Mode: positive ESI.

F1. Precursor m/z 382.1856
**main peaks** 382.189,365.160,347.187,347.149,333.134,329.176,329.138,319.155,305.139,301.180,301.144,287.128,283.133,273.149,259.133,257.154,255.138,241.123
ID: C19H28NO7+; most likely C19H24O7 as [M+NH4]+. No structure assigned. RT = 370 s.
Peaks:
  382.189 C19H28NO7+ (precursor)
  365.160 C19H25O7+ (NH3 lost)
  333.134 C18H21O6+ (CH7NO lost)
  319.155 C18H23O5+ (CH5NO2 lost)
  305.139 C17H21O5+ (C2H7NO2 lost)
  301.144 C18H21O4+ (CH7NO3 lost)
  287.128 C17H19O4+ (C2H9NO3 lost)
  283.133 C18H19O3+ (CH9NO4 lost)
  273.149 C17H21O3+
  259.133 C16H19O3+
  257.154 C17H21O2+
  255.138 C17H19O2+
  241.123 C16H17O2+

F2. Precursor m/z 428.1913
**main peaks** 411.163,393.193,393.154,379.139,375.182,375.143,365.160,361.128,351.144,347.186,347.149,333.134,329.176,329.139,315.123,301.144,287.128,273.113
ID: C20H30NO9+; most likely C20H26O9 as [M+NH4]+. No structure assigned. RT = 371 s.
Peaks:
  379.139 C19H23O8+ (CH7NO lost)
  365.160 C19H25O7+ (CH5NO2 lost)
  347.149 C19H23O6+ (CH7NO3 lost)
  333.134 C18H21O6+ (C2H9NO3 lost)
  329.139 C19H21O5+ (CH9NO4 lost)
  315.123 C18H19O5+
  301.144 C18H21O4+
  287.128 C17H19O4+

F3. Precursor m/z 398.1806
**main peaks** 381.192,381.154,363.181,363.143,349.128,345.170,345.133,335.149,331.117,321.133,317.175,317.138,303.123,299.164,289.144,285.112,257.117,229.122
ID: C19H28NO8+; most likely C19H24O8 as [M+NH4]+. No structure assigned. RT = 371 s

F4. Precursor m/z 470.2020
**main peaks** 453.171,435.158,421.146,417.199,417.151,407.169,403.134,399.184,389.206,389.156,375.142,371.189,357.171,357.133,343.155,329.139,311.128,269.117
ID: C22H32NO10+; most likely C22H28O10 as [M+NH4]+. No structure assigned. RT = 372 s

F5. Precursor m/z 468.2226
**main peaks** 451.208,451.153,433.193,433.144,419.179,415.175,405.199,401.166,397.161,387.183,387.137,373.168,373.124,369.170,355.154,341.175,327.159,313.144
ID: C23H34NO9+; most likely C23H30O9 as [M+NH4]+. No structure assigned. RT = 374 s

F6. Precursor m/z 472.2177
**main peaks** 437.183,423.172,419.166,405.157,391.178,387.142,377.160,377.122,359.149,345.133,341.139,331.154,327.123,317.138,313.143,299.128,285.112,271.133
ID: C22H34NO10+; most likely C22H30O10 as [M+NH4]+. No structure assigned. RT = 375 s

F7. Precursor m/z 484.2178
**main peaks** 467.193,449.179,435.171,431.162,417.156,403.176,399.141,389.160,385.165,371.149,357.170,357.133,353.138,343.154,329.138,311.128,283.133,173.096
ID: C23H34NO10+; most likely C23H30O10 as [M+NH4]+. No structure assigned. RT = 375 s

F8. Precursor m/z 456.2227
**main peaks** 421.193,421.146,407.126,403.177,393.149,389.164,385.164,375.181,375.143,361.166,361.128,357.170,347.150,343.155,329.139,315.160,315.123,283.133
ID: Ion formula C22H34NO9+; adduct and structure open. RT = 376 s

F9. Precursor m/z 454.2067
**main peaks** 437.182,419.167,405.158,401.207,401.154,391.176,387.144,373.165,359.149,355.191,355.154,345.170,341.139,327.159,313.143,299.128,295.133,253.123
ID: Ion formula C22H32NO9+; adduct and structure open. RT = 376 s

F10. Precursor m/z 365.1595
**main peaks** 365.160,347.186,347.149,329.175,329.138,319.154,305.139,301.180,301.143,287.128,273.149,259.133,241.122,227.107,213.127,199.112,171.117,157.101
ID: C19H25O7+; most likely C19H24O7 as [M+H]+. No structure assigned. RT = 376 s.
Peaks:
  365.160 C19H25O7+ (precursor)
  347.149 C19H23O6+ (H2O lost)
  319.154 C18H23O5+ (CH2O2 lost)
  305.139 C17H21O5+ (C2H4O2 lost)
  287.128 C17H19O4+ (C2H6O3 lost)
  273.149 C17H21O3+ (C2H4O4 lost)
  259.133 C16H19O3+
  227.107 C15H15O2+
  213.127 C15H17O+
  199.112 C14H15O+
  171.117 C13H15+
  157.101 C12H13+

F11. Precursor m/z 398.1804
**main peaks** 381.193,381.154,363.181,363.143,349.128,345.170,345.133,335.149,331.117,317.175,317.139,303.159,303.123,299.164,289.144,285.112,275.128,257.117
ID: C19H28NO8+; most likely C19H24O8 as [M+NH4]+. No structure assigned. RT = 377 s

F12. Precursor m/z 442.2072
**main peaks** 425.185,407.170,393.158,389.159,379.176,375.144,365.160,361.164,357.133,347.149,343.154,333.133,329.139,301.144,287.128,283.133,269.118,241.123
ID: C21H32NO9+; most likely C21H28O9 as [M+NH4]+. No structure assigned. RT = 379 s

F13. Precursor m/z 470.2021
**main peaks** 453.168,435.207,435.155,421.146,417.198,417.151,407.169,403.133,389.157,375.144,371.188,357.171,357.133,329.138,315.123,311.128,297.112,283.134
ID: C22H32NO10+; most likely C22H28O10 as [M+NH4]+. No structure assigned. RT = 380 s

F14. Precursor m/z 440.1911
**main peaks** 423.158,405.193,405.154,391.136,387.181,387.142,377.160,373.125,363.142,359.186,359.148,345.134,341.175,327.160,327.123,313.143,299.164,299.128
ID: C21H30NO9+; most likely C21H26O9 as [M+NH4]+. No structure assigned. RT = 380 s

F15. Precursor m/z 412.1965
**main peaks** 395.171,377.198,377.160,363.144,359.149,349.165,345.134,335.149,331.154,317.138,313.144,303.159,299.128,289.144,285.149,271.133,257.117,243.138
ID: C20H30NO8+; most likely C20H26O8 as [M+NH4]+. No structure assigned. RT = 381 s

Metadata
Source given for the study: environmental samples
Mass spectrometer: Q Exactive
Study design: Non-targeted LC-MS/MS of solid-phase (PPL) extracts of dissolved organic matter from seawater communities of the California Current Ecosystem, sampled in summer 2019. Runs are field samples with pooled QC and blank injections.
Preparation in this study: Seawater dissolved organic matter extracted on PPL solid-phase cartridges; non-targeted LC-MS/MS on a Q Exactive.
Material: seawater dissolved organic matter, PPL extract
Extract: PPL solid-phase extraction
Setting: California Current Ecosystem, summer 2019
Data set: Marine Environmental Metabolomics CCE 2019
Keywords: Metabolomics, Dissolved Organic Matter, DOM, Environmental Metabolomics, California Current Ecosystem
